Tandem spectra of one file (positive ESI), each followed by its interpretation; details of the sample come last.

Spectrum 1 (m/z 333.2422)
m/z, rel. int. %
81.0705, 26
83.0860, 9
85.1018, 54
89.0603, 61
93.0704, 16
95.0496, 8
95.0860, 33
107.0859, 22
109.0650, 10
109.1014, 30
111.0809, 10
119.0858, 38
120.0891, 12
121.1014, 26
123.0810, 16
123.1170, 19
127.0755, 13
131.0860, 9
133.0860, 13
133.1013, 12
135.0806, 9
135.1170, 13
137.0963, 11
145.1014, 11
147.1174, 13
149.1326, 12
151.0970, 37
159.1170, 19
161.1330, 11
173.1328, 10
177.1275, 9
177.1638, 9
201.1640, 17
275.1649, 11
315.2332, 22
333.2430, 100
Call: C21H33O3+; most likely C21H32O3 as [M+H]+. No structure assigned. Estimated probability 0.86. Elutes at 647 s.
Assigned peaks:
- 333.2430 C21H33O3+ precursor
- 315.2332 C21H31O2+ (H2O lost)
- 275.1649 C17H23O3+ (C4H10 lost)
- 201.1640 C15H21+
- 177.1638 C13H21+
- 177.1275 C12H17O+
- 173.1328 C13H17+
- 161.1330 C12H17+
- 159.1170 C12H15+
- 149.1326 C11H17+
- 147.1174 C11H15+
- 145.1014 C11H13+
- 137.0963 C9H13O+
- 135.1170 C10H15+
- 131.0860 C10H11+
- 127.0755 C7H11O2+
- 123.1170 C9H15+
- 119.0858 C9H11+
- 111.0809 C7H11O+
- 109.1014 C8H13+
- 109.0650 C7H9O+
- 107.0859 C8H11+
- 95.0860 C7H11+
- 95.0496 C6H7O+
- 93.0704 C7H9+
- 85.1018 C6H13+
- 83.0860 C6H11+
- 81.0705 C6H9+

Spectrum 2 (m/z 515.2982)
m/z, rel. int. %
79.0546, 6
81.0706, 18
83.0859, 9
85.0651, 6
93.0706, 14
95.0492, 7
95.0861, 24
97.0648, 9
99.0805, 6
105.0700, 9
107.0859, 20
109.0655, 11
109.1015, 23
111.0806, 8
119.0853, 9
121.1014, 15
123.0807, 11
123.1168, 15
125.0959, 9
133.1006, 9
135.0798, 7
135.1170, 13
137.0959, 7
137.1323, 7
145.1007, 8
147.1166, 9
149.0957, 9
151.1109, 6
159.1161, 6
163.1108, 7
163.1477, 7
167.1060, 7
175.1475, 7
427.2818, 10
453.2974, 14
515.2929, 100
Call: By mass alone: 147.1166 C11H15+, 137.1323 C10H17+, 135.1170 C10H15+, 123.1168 C9H15+, 119.0853 C9H11+, 111.0806 C7H11O+, 109.1015 C8H13+, 109.0655 C7H9O+, 107.0859 C8H11+, 105.0700 C8H9+, 99.0805 C6H11O+, 97.0648 C6H9O+, 95.0861 C7H11+, 95.0492 C6H7O+, 93.0706 C7H9+, 85.0651 C5H9O+, 83.0859 C6H11+, 81.0706 C6H9+, 79.0546 C6H7+. Formula candidates: C28H44NaO7+ (score 0.18, explains 92%). Elutes at 649 s.

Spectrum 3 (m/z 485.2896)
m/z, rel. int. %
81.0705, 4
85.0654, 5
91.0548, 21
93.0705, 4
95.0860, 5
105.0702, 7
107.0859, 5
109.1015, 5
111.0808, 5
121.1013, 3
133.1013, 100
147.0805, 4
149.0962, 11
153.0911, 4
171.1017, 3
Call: [M+H]+ of C29H40O6; probably CCCc1ccc(C2OC(C(O)CO)C3OC(c4ccc(CCC)cc4)OC(CCC)C3O2)cc1 or a near isomer. Likely class: Benzene and substituted derivatives. Estimated probability 0.80. Elutes at 650 s.
Structure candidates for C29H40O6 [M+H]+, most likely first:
- CCCc1ccc(C2OC(C(O)CO)C3OC(c4ccc(CCC)cc4)OC(CCC)C3O2)cc1, p=18%
- not listed, p=82%
Assigned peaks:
- 153.0911 C9H13O2+
- 111.0808 C7H11O+
- 109.1015 C8H13+
- 107.0859 C8H11+
- 105.0702 C8H9+
- 95.0860 C7H11+
- 91.0548 C7H7+
- 85.0654 C5H9O+
- 81.0705 C6H9+

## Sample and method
Study organism: Lingulodinium
Instrument: Q Exactive
Material: sea spray aerosol (PPL extracted)
Setting: coastal pier, red tide bloom
Method: positive mode
Study: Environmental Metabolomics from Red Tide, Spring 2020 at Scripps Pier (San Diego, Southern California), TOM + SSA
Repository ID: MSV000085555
